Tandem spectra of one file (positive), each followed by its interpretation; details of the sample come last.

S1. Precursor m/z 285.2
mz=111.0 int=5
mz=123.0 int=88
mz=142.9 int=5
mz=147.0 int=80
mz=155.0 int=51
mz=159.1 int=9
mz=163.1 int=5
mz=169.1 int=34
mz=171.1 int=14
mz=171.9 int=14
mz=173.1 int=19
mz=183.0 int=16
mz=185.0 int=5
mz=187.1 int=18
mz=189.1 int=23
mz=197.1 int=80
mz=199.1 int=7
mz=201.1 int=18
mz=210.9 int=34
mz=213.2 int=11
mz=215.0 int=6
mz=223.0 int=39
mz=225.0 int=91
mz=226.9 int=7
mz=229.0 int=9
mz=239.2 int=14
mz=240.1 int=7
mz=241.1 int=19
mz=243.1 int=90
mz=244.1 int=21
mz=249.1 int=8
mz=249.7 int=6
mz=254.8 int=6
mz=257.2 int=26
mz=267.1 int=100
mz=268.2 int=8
Tentative composition C20H29O+. This spectrum alone may not be enough to confirm it. Elutes at 24.9 min. CE 35.

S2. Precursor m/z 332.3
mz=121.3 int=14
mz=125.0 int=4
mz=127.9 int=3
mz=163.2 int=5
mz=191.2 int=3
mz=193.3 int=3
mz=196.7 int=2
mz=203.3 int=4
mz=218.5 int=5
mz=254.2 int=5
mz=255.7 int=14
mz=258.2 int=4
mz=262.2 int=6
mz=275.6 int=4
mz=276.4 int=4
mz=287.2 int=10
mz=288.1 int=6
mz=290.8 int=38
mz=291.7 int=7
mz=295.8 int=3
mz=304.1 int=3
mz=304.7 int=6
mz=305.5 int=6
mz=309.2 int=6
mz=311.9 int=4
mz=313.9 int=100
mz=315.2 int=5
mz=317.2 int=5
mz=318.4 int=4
Tentative composition C18H38NO4+. This spectrum alone may not be enough to confirm it. Elutes at 25.0 min. CE 35.

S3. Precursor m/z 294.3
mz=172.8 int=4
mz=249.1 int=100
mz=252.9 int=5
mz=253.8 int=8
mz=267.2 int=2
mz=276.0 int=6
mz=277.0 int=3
Tentative composition C15H36NO4+. This spectrum alone may not be enough to confirm it. The spectrum may be mixed. Elutes at 25.0 min. CE 35.

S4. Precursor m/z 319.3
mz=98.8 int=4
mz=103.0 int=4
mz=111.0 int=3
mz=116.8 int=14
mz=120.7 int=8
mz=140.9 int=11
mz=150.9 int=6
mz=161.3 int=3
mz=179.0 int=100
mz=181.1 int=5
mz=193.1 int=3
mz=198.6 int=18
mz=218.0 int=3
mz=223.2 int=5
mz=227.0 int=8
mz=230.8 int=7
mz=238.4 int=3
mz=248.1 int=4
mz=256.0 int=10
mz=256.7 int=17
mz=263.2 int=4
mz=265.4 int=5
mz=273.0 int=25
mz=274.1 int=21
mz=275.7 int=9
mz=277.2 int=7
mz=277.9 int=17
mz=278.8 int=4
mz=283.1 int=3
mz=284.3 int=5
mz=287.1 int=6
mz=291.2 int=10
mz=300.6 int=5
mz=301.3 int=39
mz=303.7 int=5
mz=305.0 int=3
Tentative composition C18H39O4+. This spectrum alone may not be enough to confirm it. Elutes at 25.5 min. CE 35.

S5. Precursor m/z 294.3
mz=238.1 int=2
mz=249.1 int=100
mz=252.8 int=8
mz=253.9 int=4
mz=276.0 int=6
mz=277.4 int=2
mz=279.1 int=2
Tentative composition C15H36NO4+. This spectrum alone may not be enough to confirm it. Elutes at 25.6 min. CE 35.

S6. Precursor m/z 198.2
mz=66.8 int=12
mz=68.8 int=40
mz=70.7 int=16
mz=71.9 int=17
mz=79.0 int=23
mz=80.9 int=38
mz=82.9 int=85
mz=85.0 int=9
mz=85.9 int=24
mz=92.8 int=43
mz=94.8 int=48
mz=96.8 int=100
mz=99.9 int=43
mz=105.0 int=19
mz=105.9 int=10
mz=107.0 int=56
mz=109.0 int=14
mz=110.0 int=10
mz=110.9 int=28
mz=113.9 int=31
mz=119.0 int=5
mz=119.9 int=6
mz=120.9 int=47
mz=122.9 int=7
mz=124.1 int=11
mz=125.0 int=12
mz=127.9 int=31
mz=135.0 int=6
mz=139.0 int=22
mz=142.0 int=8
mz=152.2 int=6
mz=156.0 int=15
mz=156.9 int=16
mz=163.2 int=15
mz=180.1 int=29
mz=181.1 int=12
Tentative composition C12H24NO+. This spectrum alone may not be enough to confirm it. Elutes at 25.8 min. CE 35.

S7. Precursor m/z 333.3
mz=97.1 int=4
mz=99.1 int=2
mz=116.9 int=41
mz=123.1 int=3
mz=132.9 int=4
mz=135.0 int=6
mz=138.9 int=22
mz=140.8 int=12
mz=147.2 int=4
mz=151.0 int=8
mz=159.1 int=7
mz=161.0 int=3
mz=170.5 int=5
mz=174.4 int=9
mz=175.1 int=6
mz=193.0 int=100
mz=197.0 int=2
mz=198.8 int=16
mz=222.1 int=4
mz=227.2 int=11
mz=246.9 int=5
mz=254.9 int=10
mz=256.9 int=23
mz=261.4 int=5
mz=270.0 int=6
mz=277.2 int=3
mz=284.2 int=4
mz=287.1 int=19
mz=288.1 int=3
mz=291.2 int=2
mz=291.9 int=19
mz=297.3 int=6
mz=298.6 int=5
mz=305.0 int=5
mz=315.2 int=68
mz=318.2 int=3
Tentative composition C19H41O4+. This spectrum alone may not be enough to confirm it. Elutes at 25.8 min. CE 35.

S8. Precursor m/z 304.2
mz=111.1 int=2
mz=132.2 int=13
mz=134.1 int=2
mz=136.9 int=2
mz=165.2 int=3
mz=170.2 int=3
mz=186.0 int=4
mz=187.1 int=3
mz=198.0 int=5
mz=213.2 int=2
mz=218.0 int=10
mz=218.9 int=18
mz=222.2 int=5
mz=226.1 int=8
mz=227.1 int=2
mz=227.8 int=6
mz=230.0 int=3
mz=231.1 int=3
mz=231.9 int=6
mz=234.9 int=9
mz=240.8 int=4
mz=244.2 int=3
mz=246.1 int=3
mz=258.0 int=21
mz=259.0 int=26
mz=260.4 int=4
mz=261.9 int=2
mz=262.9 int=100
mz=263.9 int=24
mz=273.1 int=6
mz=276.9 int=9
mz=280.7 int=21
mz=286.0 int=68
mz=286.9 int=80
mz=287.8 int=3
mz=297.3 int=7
Tentative composition C16H34NO4+. This spectrum alone may not be enough to confirm it. Elutes at 26.2 min. CE 35.

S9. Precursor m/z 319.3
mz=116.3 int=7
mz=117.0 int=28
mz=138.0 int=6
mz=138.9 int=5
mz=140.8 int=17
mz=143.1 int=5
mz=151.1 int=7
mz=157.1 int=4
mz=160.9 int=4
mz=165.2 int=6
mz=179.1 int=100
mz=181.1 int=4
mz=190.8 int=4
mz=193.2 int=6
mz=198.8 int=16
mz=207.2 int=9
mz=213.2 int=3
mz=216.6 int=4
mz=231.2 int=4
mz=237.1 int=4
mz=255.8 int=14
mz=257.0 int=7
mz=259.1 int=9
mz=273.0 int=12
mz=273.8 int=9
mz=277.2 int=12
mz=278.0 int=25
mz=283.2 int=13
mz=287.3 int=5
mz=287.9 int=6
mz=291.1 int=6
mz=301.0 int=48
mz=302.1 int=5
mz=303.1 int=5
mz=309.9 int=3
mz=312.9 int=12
Tentative composition C18H39O4+. This spectrum alone may not be enough to confirm it. Elutes at 26.4 min. CE 35.

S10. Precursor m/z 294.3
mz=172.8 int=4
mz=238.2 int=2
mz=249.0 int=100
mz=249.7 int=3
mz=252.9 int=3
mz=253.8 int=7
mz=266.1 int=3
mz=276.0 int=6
Tentative composition C15H36NO4+. This spectrum alone may not be enough to confirm it. Elutes at 26.5 min. CE 35.

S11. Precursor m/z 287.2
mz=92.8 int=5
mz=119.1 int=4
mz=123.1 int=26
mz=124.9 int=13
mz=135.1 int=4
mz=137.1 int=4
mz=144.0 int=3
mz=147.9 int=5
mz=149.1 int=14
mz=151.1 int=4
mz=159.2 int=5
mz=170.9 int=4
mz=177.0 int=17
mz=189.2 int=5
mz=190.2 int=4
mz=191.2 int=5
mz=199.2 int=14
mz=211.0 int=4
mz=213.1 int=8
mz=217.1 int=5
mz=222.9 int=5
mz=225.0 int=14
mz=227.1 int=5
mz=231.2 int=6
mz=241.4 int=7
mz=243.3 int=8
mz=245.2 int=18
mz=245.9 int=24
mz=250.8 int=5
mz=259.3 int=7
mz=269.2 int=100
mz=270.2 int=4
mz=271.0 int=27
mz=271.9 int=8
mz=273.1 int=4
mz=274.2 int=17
Tentative composition C16H31O4+. This spectrum alone may not be enough to confirm it. Elutes at 26.5 min. CE 35.

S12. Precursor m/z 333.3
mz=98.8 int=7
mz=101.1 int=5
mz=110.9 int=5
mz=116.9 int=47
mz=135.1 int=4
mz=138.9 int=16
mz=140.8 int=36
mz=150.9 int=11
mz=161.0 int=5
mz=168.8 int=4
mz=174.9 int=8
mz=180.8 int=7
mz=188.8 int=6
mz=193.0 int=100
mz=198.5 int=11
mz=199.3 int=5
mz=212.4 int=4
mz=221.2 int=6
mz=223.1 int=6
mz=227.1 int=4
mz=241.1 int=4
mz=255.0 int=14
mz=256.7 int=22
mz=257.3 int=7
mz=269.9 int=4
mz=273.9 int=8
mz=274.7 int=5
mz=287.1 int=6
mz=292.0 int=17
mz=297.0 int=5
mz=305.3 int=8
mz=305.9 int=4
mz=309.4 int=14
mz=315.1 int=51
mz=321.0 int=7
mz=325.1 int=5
Tentative composition C19H41O4+. This spectrum alone may not be enough to confirm it. Elutes at 26.6 min. CE 35.

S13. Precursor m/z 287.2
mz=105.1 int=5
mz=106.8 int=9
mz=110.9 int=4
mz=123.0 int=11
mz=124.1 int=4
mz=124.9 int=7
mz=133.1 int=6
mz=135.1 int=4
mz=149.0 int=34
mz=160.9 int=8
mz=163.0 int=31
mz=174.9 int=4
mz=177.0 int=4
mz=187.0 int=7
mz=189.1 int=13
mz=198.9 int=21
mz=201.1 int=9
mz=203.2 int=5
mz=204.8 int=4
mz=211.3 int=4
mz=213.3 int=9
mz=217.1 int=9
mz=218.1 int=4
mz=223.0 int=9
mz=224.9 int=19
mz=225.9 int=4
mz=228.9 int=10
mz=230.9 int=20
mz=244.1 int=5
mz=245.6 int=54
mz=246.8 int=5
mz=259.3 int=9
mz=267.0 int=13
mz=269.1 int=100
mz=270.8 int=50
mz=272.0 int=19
Tentative composition C16H31O4+. This spectrum alone may not be enough to confirm it. Elutes at 27.0 min. CE 35.

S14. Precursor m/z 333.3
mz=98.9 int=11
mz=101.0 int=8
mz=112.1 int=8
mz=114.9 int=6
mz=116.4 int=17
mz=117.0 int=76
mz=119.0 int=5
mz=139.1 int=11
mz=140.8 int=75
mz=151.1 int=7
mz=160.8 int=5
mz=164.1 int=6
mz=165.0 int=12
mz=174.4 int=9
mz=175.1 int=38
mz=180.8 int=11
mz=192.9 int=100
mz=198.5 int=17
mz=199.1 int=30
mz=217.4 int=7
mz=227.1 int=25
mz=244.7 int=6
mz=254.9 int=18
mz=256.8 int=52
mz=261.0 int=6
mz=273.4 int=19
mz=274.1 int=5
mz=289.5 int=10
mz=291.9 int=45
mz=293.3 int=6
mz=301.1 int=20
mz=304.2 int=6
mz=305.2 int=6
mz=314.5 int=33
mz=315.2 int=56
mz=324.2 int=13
Tentative composition C19H41O4+. This spectrum alone may not be enough to confirm it. Elutes at 27.1 min. CE 35.

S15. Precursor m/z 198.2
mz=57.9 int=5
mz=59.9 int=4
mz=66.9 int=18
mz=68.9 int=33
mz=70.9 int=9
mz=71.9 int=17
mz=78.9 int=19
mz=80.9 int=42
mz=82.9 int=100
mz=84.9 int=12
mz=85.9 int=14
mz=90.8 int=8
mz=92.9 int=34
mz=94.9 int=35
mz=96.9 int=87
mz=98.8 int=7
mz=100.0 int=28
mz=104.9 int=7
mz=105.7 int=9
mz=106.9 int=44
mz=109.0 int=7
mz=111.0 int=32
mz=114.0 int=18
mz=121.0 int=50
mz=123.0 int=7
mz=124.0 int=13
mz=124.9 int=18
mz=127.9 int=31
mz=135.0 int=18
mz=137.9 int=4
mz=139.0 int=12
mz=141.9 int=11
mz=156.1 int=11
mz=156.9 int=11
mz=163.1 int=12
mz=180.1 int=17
Tentative composition C12H24NO+. This spectrum alone may not be enough to confirm it. Elutes at 27.2 min. CE 35.

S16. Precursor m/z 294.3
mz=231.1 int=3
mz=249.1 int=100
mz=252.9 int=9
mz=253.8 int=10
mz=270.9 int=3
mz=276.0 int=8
Tentative composition C15H36NO4+. This spectrum alone may not be enough to confirm it. Elutes at 27.4 min. CE 35.

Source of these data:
MS platform: LTQ-FT (Thermo Fisher Scientific)
Sample: a blank or control run
Dataset: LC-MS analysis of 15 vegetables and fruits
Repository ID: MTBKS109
